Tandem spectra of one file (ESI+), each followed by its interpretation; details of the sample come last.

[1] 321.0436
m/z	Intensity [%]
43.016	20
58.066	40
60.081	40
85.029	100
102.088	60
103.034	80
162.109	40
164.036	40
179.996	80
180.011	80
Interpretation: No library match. No formula scored well. Low-mass fragments fit 85.029 C4H5O2+, 60.081 C3H10N+, 58.066 C3H8N+. Commonly read as 85.029 (the acylcarnitine marker), though other structures fit. Observed at 5.7 min.

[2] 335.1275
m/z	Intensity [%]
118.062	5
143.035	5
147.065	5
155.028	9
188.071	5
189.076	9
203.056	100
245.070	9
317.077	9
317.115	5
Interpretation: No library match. Formula candidates: C13H23N2O6S+ 0.28. Observed at 5.7 min.

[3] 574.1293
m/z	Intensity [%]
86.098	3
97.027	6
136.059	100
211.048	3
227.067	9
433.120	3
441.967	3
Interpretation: C19H25N7O12P+; most likely C19H24N7O12P as [M+H]+. No structure assigned. Estimated probability 0.98. Observed at 5.7 min.
Candidates for C19H24N7O12P [M+H]+, with the chance of each: Nc1ncnc2c1ncn2C1OC(CO)C(OP(=O)(O)OCC2OC(n3ccc(=O)[nH]c3=O)C(O)C2O)C1O: 0.25; Uridylyladenosine, Nc1ncnc2c1ncn2C1OC(COP(=O)(O)OC2C(CO)OC(n3ccc(=O)[nH]c3=O)C2O)C(O)C1O: 0.17; other: 0.58

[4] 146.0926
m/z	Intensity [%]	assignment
43.016	72
43.030	25
45.032	39
56.047	19
58.064	19	C3H8N+ loss of C2H4N2O2
60.057	19
69.033	40	C4H5O+ loss of CH7N3O
72.078	19
86.063	100
87.042	52
Interpretation: Composition C5H12N3O2+; not identified further. Estimated probability 1.00. Observed at 5.8 min.

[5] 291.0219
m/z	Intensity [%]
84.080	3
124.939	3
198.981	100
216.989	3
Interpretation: Reads as inorganic or metal-containing ion. Estimated probability 0.65. Observed at 5.8 min.

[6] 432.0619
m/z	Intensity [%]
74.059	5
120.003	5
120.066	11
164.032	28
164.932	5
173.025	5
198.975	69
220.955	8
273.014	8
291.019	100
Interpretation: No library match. Formula candidates: C13H22NO11S2+ 0.19. Low-mass fragments fit 74.059 C3H8NO+. Observed at 5.8 min.

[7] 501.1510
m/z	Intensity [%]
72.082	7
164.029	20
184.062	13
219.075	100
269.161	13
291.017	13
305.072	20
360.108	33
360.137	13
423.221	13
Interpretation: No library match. No formula scored well. Low-mass fragments fit 72.082 C4H10N+. Observed at 5.8 min.

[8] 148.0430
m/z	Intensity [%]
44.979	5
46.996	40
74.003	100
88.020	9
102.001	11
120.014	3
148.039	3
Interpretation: C5H10NO2S+; most likely C5H9NO2S as [M+H]+. No structure assigned. Observed at 5.9 min.

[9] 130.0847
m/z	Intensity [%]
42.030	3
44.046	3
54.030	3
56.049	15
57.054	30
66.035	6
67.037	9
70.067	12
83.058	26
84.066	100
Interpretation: Ion formula probably C6H12NO2+. Another ion of the same compound would help confirm this. Some main peaks are unassigned, so the spectrum may be mixed. The spectrum may be mixed. Observed at 5.9 min.

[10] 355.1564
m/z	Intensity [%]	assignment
58.064	25	C3H8N+
97.024	37
97.029	37	C5H5O2+
136.057	100
136.067	62
142.037	12
250.089	62
284.125	25
298.102	25
355.157	12	C14H23N6O3S+ precursor
Interpretation: Composition C14H23N6O3S+; not identified further. Likely class: 5'-deoxyribonucleosides. Estimated probability 1.00. Observed at 5.9 min.

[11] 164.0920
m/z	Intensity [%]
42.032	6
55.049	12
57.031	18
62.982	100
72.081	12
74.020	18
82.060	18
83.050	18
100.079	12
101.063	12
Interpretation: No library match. No formula scored well. Low-mass fragments fit 72.081 C4H10N+, 42.032 C2H4N+. The spectrum may be mixed. Observed at 5.9 min.

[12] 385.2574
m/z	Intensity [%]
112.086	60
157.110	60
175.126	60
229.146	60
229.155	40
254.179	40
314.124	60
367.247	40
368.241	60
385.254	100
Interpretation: Ion formula probably C17H33N6O4+. This scan alone may not settle the call. Observed at 5.9 min.

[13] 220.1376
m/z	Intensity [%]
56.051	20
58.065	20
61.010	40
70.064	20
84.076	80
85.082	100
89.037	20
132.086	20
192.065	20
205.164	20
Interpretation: Composition C9H19N2O4+; not identified further. What was isolated is the M+1 isotope of that ion. The spectrum may be mixed. Observed at 6.0 min.

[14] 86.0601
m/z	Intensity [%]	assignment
40.923	4
41.037	100	C3H5+ loss of CH3NO
42.034	12	C2H4N+ loss of C2H4O
44.017	8
56.050	8	C3H6N+ loss of CH2O
57.029	4
68.050	8	C4H6N+ loss of H2O
69.035	41
86.058	4
Interpretation: C4H8NO+; most likely C4H7NO as [M+H]+. No structure assigned. Estimated probability 0.88. Observed at 6.0 min.

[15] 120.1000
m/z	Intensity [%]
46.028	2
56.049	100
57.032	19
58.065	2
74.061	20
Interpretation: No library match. No formula scored well. Low-mass fragments fit 74.061 C3H8NO+. The spectrum may be mixed. Observed at 6.0 min.

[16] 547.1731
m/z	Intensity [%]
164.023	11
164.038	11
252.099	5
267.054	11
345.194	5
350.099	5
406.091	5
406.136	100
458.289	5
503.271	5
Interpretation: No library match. Formula candidates: C26H31N2O9S+ 0.10. The spectrum may be mixed. Observed at 6.0 min.

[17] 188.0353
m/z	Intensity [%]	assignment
58.063	25
72.042	31
72.079	100	C4H10N+
84.048	6
84.076	25
100.075	75	C5H10NO+ loss of HNaO2S
112.117	25
114.092	31
171.143	12
Interpretation: Likely Methionine sulfoxide, C[S+]([O-])CCC(N)C(=O)O (C5H11NO3S, [M+Na]+). Likely class: Carboxylic acids and derivatives. Another ion of the same compound would help confirm this. Estimated probability 0.81. Observed at 6.0 min.

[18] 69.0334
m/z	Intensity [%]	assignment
41.037	100	C3H5+ loss of CO
41.042	100
Interpretation: Composition C4H5O+; not identified further. Another ion of the same compound would help confirm this. Estimated probability 0.98. Observed at 6.0 min.

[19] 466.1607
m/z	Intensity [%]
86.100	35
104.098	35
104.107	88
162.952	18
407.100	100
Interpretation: Composition C17H34KNO9P+; not identified further. Another ion of the same compound would help confirm this. Some main peaks are unassigned, so the spectrum may be mixed. Observed at 6.1 min.

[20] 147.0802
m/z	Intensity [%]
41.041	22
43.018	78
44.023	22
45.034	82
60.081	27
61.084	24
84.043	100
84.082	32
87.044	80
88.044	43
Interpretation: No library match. No formula scored well. Low-mass fragments fit 84.082 C5H10N+, 45.034 C2H5O+, 43.018 C2H3O+. Commonly read as 84.082 (lysine or pipecolate immonium), though other structures fit. The spectrum may be mixed. Observed at 6.1 min.

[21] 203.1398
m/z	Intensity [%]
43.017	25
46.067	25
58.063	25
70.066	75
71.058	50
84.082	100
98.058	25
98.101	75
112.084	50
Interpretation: Ion formula probably C9H19N2O3+. Observed at 6.1 min.

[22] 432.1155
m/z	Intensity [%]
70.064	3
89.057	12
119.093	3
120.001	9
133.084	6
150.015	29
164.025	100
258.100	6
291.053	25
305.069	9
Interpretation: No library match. No formula scored well. Observed at 6.1 min.

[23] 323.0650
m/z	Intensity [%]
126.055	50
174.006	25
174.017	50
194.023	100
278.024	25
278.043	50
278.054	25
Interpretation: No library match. No formula scored well. Losses from the precursor: CH3NO to 278.043, C5H7NO3 to 194.023. Observed at 6.2 min.

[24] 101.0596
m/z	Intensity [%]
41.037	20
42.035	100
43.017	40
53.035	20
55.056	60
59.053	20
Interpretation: Composition C5H9O2+; not identified further. Observed at 6.2 min.

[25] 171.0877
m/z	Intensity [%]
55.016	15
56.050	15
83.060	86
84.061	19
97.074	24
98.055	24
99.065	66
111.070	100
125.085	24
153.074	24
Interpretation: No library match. No formula scored well. Low-mass fragments fit 99.065 C3H7N4+, 83.060 C4H7N2+, 56.050 C3H6N+. Observed at 6.2 min.

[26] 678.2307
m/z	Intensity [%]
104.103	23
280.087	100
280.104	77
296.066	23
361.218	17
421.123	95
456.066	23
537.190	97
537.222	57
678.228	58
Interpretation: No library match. Formula candidates: C39H36NO10+ 0.10. Observed at 6.2 min.

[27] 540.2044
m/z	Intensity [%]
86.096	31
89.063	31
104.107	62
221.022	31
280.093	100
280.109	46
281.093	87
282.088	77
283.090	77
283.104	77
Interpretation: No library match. No formula scored well. Low-mass fragments fit 104.107 C5H14NO+, 86.096 C5H12N+. Commonly read as 104.107 (choline), 86.096 (leucine or isoleucine immonium), though other structures fit. Observed at 6.2 min.

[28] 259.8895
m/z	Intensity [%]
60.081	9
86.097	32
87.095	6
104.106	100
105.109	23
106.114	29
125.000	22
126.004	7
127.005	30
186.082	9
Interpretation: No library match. No formula scored well. The spectrum may be mixed. Observed at 6.2 min.

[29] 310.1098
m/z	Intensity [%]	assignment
60.078	3
86.099	10
104.107	100	C5H14NO+
121.029	3
125.000	14
166.062	3
184.074	4
Interpretation: Tentatively N-acetylneuraminate, CC(=O)NC1C(O)CC(O)(C(=O)O)OC1C(O)C(O)CO (C11H19NO9, [M+H]+). This scan alone may not settle the call. Estimated probability 0.51. Observed at 6.3 min.
Candidates for C11H19NO9 [M+H]+, with the chance of each: N-acetylneuraminate, CC(=O)NC1C(O)CC(O)(C(=O)O)OC1C(O)C(O)CO: 0.51; Aceneuramic acid, CC(=O)NC(C(O)CC(=O)C(=O)O)C(O)C(O)C(O)CO: 0.07; CC(=O)NC(C(O)C(O)CO)C1OC(O)(C(=O)O)CC1O: 0.06; CC(=O)NC1C(O)CC2(OC1C(O)C(O)CO)OC2(O)O: 0.05; other: 0.31

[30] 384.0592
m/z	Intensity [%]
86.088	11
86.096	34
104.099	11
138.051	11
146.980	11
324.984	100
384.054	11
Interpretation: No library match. No formula scored well. Losses from the precursor: C3H9N to 324.984. Low-mass fragments fit 86.096 C5H12N+. Commonly read as 86.096 (leucine or isoleucine immonium), though other structures fit. The spectrum may be mixed. Observed at 6.3 min.

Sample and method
Organism or sample type: Homo sapiens
Instrument: ABI Sciex 6600 TripleTOF
Sample: genotype: wild type; material: Cultured cells; strain: PLC/PRF/5 (PLC) hepatocellular carcinoma cell line; chromatography: HILIC; ACQUITY UPLC BEH Amide (100 x 2.1mm,1.7um)
Title: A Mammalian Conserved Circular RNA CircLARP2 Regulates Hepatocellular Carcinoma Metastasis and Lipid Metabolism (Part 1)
